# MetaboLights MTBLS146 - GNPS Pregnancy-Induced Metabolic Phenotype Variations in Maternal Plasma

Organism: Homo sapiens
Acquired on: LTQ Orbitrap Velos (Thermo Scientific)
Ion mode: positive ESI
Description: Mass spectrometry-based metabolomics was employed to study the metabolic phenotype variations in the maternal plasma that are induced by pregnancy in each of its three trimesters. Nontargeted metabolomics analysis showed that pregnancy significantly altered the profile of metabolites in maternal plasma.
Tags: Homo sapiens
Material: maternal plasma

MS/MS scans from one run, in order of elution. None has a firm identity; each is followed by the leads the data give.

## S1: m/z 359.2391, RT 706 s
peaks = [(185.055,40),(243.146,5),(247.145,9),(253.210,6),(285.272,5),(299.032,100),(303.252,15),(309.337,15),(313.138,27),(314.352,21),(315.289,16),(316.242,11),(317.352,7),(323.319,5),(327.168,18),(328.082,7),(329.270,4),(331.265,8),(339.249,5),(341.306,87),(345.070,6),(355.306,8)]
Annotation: Reads as siloxane background ion. A better scan would help confirm this. Confidence 0.93.

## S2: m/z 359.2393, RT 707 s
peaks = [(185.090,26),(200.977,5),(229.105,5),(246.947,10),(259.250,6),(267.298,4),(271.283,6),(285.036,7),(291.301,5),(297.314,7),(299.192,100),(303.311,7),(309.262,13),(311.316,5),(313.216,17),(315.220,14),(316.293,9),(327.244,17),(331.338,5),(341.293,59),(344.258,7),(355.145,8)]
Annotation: Reads as siloxane background ion. A better scan would help confirm this. Confidence 0.93.

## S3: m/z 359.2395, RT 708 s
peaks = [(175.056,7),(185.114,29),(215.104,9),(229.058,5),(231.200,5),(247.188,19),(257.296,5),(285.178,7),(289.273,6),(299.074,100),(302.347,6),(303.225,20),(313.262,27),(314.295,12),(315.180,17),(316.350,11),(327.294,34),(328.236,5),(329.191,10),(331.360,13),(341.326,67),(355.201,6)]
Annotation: Reads as siloxane background ion. A better scan would help confirm this. Confidence 0.93.

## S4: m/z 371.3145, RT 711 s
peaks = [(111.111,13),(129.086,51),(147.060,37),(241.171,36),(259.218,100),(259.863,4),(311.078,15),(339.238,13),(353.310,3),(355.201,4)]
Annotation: Best ion formula, uncertain: C22H43O4+. A better scan would help confirm this. Much of the strong signal is not assigned to this ion.

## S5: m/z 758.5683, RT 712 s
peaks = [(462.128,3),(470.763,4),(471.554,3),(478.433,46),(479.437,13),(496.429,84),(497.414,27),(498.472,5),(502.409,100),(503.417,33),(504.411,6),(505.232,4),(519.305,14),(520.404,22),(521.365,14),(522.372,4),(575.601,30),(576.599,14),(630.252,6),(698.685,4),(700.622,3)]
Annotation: Best ion formula, uncertain: C42H81NO8P+. A better scan would help confirm this. Confidence 0.72.
Annotated peaks: 521.365 C27H54O7P+ | 519.305 C26H48O8P+ | 497.414 C30H58O3P+

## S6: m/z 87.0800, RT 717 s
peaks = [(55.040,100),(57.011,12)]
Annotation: Best ion formula, uncertain: C5H11O+. A better scan would help confirm this. Much of the strong signal is not assigned to this ion.

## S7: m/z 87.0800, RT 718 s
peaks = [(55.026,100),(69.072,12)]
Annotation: The ion is C5H11O+. A better scan would help confirm this. Much of the strong signal is not assigned to this ion.

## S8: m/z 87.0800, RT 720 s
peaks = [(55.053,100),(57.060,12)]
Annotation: The ion is C5H11O+. A better scan would help confirm this. Confidence 0.95.
Annotated peaks: 55.053 C4H7+ (loss of CH4O)
Structure candidates for C5H10O [M+H]+, most likely first: Isovaleraldehyde, CC(C)CC=O, p=0.22 | 2-methylbutanal, CCC(C)C=O, p=0.07 | 2-Pentanone, CCCC(C)=O, p=0.05 | 3-Pentanone, CCC(=O)CC, p=0.03 | none of these, p=0.63

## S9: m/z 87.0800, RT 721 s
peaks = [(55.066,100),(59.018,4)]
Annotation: The ion is C5H11O+. A better scan would help confirm this. Much of the strong signal is not assigned to this ion.

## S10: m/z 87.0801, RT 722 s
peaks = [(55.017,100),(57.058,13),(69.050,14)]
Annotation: Best ion formula, uncertain: C5H11O+. A better scan would help confirm this. Much of the strong signal is not assigned to this ion.

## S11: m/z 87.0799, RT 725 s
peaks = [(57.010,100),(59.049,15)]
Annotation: The ion is C5H11O+. A better scan would help confirm this. Much of the strong signal is not assigned to this ion.

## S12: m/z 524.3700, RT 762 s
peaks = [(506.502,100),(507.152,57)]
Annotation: Best ion formula, uncertain: C26H55NO7P+. A better scan would help confirm this. Much of the strong signal is not assigned to this ion.

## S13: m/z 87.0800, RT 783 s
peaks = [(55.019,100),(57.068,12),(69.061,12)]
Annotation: Best ion formula, uncertain: C5H11O+. A better scan would help confirm this. Much of the strong signal is not assigned to this ion.

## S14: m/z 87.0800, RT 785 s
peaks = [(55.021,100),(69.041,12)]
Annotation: Best ion formula, uncertain: C5H11O+. A better scan would help confirm this. Much of the strong signal is not assigned to this ion.

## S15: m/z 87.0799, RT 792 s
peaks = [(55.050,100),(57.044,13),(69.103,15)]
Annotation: Best ion formula, uncertain: C5H11O+. A better scan would help confirm this. Much of the strong signal is not assigned to this ion.

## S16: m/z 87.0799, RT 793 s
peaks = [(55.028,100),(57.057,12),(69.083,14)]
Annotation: Best ion formula, uncertain: C5H11O+. A better scan would help confirm this. Much of the strong signal is not assigned to this ion.

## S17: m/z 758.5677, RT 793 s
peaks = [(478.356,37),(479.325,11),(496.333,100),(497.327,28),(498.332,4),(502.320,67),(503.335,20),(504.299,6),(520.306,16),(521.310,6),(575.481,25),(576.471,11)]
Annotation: Best ion formula, uncertain: C42H81NO8P+. A better scan would help confirm this. Confidence 0.55.
Annotated peaks: 576.471 C32H67NO5P+ (loss of C10H14O3) | 520.306 C25H47NO8P+ | 478.356 C28H48NO5+

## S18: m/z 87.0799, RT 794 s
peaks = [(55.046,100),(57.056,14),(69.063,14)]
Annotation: Best ion formula, uncertain: C5H11O+. A better scan would help confirm this. Much of the strong signal is not assigned to this ion.

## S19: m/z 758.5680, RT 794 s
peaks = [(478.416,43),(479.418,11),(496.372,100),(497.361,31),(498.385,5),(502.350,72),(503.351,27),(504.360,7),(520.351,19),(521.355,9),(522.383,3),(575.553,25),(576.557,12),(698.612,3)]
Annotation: A weak lead: PC 34:2, C42H80NO8P, [M+H]+. A better scan would help confirm this. Confidence 0.52.
Annotated peaks: 575.553 C35H76O3P+ (loss of C7H5NO5) | 502.350 C23H53NO8P+ | 497.361 C25H54O7P+ | 496.372 C25H55NO6P+

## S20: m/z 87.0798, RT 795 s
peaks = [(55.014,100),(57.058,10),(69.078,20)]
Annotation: Best ion formula, uncertain: C5H11O+. A better scan would help confirm this. Much of the strong signal is not assigned to this ion.

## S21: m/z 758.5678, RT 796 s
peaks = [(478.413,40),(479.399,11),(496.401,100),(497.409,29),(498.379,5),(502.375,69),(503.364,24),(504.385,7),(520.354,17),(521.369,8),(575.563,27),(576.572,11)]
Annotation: A weak lead: PC 34:2, C42H80NO8P, [M+H]+. A better scan would help confirm this. Confidence 0.54.
Annotated peaks: 576.572 C38H74NO2+ (loss of C4H7O6P) | 497.409 C30H58O3P+ | 496.401 C29H54NO5+

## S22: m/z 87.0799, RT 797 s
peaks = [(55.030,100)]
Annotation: The ion is C5H11O+. A better scan would help confirm this. Much of the strong signal is not assigned to this ion.
